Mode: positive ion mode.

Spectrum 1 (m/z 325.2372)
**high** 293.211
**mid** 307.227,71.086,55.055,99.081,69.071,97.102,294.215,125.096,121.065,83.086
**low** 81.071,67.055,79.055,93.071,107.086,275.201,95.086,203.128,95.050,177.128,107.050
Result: A weak lead: FA 18:3;O2 methyl ester, C19H32O4, [M+H]+. (p = 0.67). Collision energy 27.5.
Fragment ions: 55.055 = C4H7+; 67.055 = C5H7+; 69.071 = C5H9+; 71.086 = C5H11+; 79.055 = C6H7+; 81.071 = C6H9+; 83.086 = C6H11+; 97.102 = C7H13+; 99.081 = C6H11O+; 121.065 = C8H9O+; 125.096 = C8H13O+; 293.211 = C18H29O3+; 307.227 = C19H31O3+

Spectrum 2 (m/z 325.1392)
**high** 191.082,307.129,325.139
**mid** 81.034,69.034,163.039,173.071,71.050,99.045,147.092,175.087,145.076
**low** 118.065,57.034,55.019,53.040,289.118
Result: Likely Quinoxalinedione + 2Methyl +, Cc1cc2[nH]c(=O)c(=O)n(CC(O)C(O)C(O)CO)c2cc1C (C15H20N2O6, [M+H]+). Likely class: Diazanaphthalenes. (p = 0.83). Collision energy 27.5.
Ranked candidates for C15H20N2O6 [M+H]+: Quinoxalinedione + 2Methyl +, Cc1cc2[nH]c(=O)c(=O)n(CC(O)C(O)C(O)CO)c2cc1C: 83%; something else: 17%
Fragment ions: 69.034 = C4H5O+; 71.050 = C4H7O+; 81.034 = C5H5O+; 99.045 = C5H7O2+; 118.065 = C8H8N+; 145.076 = C9H9N2+; 147.092 = C9H11N2+; 163.039 = C9H7O3+; 173.071 = C10H9N2O+; 175.087 = C10H11N2O+; 191.082 = C10H11N2O2+; 307.129 = C15H19N2O5+; 325.139 = C15H21N2O6+ precursor

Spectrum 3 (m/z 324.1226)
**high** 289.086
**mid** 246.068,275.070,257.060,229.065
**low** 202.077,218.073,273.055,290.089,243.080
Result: Ion formula probably C19H18NO4+. (p = 0.86). Collision energy 27.5.
Fragment ions: 229.065 = C17H9O+; 246.068 = C17H10O2+•; 275.070 = C18H11O3+; 289.086 = C19H13O3+

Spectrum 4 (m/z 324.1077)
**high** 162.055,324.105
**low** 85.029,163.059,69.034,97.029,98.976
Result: Likely formula C15H17NO7 ([M+H]+, ion C15H18NO7+). (p = 0.88). Collision energy 27.5.
Fragment ions: 85.029 = C4H5O2+; 162.055 = C9H8NO2+; 324.105 = C15H18NO7+ precursor

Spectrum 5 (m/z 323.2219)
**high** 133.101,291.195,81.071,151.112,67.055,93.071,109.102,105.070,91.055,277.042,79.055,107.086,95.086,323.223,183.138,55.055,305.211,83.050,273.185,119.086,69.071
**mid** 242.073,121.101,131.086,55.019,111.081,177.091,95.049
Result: A weak lead: FA 18:4;O2 methyl ester, C19H30O4, [M+H]+. (p = 0.51). Collision energy 27.5.
Fragment ions: 55.019 = C3H3O+; 55.055 = C4H7+; 67.055 = C5H7+; 69.071 = C5H9+; 79.055 = C6H7+; 81.071 = C6H9+; 83.050 = C5H7O+; 91.055 = C7H7+; 93.071 = C7H9+; 95.049 = C6H7O+; 95.086 = C7H11+; 105.070 = C8H9+; 107.086 = C8H11+; 109.102 = C8H13+; 111.081 = C7H11O+; 119.086 = C9H11+; 121.101 = C9H13+; 131.086 = C10H11+; 133.101 = C10H13+; 151.112 = C10H15O+; 177.091 = C11H13O2+; 183.138 = C11H19O2+; 273.185 = C18H25O2+; 291.195 = C18H27O3+; 305.211 = C19H29O3+; 323.223 = C19H31O4+ precursor

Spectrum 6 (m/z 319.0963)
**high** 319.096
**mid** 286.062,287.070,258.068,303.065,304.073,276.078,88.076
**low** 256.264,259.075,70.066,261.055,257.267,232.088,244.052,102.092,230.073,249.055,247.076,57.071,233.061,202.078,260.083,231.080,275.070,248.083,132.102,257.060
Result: Precursor loses CH4O to 287.070, C2H4O2 to 259.075. Low-mass fragments fit 102.092 C5H12NO+, 88.076 C4H10NO+. Ranked ion formulas (unconfirmed): C12H19N2O6S+ (score 0.18, explains 80%). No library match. Collision energy 27.5.

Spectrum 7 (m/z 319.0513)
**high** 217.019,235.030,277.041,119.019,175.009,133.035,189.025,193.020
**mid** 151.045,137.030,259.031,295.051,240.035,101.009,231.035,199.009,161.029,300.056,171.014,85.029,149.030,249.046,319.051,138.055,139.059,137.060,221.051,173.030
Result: Precursor loses C2H2O to 277.041, C2H4O2 to 259.031. Low-mass fragments fit 138.055 C7H8NO2+, 85.029 C4H5O2+. No confident formula. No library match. Collision energy 27.5.

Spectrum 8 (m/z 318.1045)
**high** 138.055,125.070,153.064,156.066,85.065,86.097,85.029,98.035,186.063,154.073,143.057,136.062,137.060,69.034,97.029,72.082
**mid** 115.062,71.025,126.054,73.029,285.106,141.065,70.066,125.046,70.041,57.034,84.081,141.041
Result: Precursor loses C5H8O4 to 186.063. Low-mass fragments fit 156.066 C7H10NO3+, 138.055 C7H8NO2+, 137.060 C8H9O2+, 98.035 C3H4N3O+, 97.029 C5H5O2+, 86.097 C5H12N+, 85.065 C5H9O+, 85.029 C4H5O2+, 84.081 C5H10N+, 73.029 C3H5O2+, 72.082 C4H10N+, 71.025 C2H3N2O+, 70.066 C4H8N+. Ranked ion formulas (unconfirmed): C10H16N5O7+ (score 0.47, explains 96%). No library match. Collision energy 27.5.

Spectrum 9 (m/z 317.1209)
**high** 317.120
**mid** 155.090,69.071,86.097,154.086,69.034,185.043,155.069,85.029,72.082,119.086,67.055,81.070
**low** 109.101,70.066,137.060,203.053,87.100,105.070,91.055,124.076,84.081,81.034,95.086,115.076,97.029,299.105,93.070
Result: Precursor loses C6H10O5 to 155.069. Low-mass fragments fit 154.086 C8H12NO2+, 124.076 C7H10NO+, 119.086 C9H11+, 115.076 C6H11O2+, 109.101 C8H13+, 105.070 C8H9+, 97.029 C5H5O2+, 95.086 C7H11+, 93.070 C7H9+, 91.055 C7H7+, 86.097 C5H12N+, 85.029 C4H5O2+, 84.081 C5H10N+, 81.070 C6H9+, 81.034 C5H5O+, 72.082 C4H10N+, 70.066 C4H8N+, 69.071 C5H9+, 67.055 C5H7+. No confident formula. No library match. Collision energy 27.5.

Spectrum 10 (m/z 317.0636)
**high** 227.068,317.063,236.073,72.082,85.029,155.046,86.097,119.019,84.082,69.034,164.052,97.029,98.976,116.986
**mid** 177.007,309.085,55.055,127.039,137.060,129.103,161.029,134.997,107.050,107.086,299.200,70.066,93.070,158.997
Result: Low-mass fragments fit 155.046 C6H7N2O3+, 129.103 C6H13N2O+, 127.039 C6H7O3+, 107.086 C8H11+, 107.050 C7H7O+, 97.029 C5H5O2+, 93.070 C7H9+, 86.097 C5H12N+, 85.029 C4H5O2+, 84.082 C5H10N+, 72.082 C4H10N+, 70.066 C4H8N+. No confident formula. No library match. Collision energy 27.5.

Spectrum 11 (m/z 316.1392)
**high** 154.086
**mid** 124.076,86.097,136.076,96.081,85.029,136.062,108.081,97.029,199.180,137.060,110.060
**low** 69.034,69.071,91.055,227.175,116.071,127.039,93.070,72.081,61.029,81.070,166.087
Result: Likely formula C14H21NO7 ([M+H]+, ion C14H22NO7+). (p = 0.75). Collision energy 27.5.
Fragment ions: 69.034 = C4H5O+; 85.029 = C4H5O2+; 86.097 = C5H12N+; 96.081 = C6H10N+; 97.029 = C5H5O2+; 108.081 = C7H10N+; 110.060 = C6H8NO+; 124.076 = C7H10NO+; 136.076 = C8H10NO+; 137.060 = C8H9O2+; 154.086 = C8H12NO2+

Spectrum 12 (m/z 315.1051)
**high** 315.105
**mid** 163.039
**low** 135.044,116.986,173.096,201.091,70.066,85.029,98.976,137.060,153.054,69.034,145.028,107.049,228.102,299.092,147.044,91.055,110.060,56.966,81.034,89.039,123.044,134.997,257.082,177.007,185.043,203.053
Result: Precursor loses C6H10O5 to 153.054. Low-mass fragments fit 123.044 C7H7O2+, 110.060 C6H8NO+, 107.049 C7H7O+, 91.055 C7H7+, 89.039 C7H5+, 85.029 C4H5O2+, 81.034 C5H5O+, 70.066 C4H8N+, 69.034 C4H5O+. No confident formula. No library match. Collision energy 27.5.

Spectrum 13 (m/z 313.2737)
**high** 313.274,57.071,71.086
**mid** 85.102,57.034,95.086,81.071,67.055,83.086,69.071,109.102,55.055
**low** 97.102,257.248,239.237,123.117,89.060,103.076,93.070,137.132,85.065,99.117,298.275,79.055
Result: Likely the lipid MG 16:0 (C19H38O4, [M+H-H2O]+). (p = 0.84). Collision energy 27.5.
Fragment ions: 55.055 = C4H7+; 57.034 = C3H5O+; 57.071 = C4H9+; 67.055 = C5H7+; 69.071 = C5H9+; 71.086 = C5H11+; 81.071 = C6H9+; 83.086 = C6H11+; 85.102 = C6H13+; 95.086 = C7H11+; 97.102 = C7H13+; 109.102 = C8H13+; 123.117 = C9H15+; 239.237 = C16H31O+; 257.248 = C16H33O2+; 313.274 = C19H37O3+ precursor

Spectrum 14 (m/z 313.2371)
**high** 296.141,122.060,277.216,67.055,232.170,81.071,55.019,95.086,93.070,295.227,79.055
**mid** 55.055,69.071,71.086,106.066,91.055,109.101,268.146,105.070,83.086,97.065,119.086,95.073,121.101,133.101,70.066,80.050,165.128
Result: Precursor loses H2O to 295.227, 2 H2O to 277.216. Low-mass fragments fit 165.128 C11H17O+, 121.101 C9H13+, 109.101 C8H13+, 106.066 C7H8N+, 105.070 C8H9+, 97.065 C6H9O+, 95.086 C7H11+, 93.070 C7H9+, 91.055 C7H7+, 83.086 C6H11+, 81.071 C6H9+, 80.050 C5H6N+, 79.055 C6H7+, 71.086 C5H11+, 70.066 C4H8N+. No confident formula. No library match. Collision energy 27.5.

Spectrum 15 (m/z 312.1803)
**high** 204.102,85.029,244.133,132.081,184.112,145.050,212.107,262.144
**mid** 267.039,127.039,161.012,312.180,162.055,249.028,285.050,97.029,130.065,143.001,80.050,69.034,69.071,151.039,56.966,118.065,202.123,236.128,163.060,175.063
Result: Ion formula C16H26NO5+; adduct and structure open. (p = 0.97). Collision energy 27.5.
Fragment ions: 69.034 = C4H5O+; 69.071 = C5H9+; 80.050 = C5H6N+; 85.029 = C4H5O2+; 97.029 = C5H5O2+; 118.065 = C8H8N+; 127.039 = C6H7O3+; 130.065 = C9H8N+; 132.081 = C9H10N+; 145.050 = C6H9O4+; 151.039 = C8H7O3+; 162.055 = C9H8NO2+; 163.060 = C6H11O5+; 184.112 = C13H14N+; 202.123 = C13H16NO+; 212.107 = C14H14NO+; 236.128 = C13H18NO3+; 244.133 = C15H18NO2+; 262.144 = C15H20NO3+; 312.180 = C16H26NO5+ precursor

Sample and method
Species named by the depositors: Musa balbisiana
Instrument: Q Exactive
Title: Reference metabolome of Musa balbisiana, several tissues, redundant spectra removed
